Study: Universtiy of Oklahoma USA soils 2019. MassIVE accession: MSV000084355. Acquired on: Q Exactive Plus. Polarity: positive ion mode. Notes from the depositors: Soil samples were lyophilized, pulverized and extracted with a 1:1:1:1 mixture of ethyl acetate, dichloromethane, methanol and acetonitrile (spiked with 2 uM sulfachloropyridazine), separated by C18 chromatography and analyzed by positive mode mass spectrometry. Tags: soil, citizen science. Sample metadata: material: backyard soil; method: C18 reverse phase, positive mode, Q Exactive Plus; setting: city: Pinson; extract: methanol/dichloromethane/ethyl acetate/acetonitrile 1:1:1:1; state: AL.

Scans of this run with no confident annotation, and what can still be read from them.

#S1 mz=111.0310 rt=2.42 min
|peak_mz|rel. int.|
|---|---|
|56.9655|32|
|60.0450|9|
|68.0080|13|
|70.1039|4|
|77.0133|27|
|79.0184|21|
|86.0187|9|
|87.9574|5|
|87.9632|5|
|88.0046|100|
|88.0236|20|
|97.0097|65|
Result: By mass alone: 79.0184 C5H3O+, 60.0450 C2H6NO+.

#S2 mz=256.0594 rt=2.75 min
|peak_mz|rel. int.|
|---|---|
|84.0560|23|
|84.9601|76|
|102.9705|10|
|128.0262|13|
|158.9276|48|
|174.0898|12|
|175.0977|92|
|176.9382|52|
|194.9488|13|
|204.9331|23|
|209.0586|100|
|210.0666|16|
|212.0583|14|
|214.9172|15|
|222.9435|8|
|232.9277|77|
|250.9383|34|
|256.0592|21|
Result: Ion formula C9H11ClN5O2+; adduct and structure open. Some main peaks are unassigned, so the spectrum may be mixed.

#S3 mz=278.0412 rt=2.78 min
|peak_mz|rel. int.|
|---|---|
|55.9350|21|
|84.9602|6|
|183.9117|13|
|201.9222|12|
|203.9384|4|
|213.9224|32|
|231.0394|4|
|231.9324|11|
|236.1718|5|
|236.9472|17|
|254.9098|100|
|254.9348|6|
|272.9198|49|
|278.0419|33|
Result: Ion formula C9H10ClN5NaO2+; adduct and structure open. Another ion of the same compound would help confirm this. Some main peaks are unassigned, so the spectrum may be mixed.
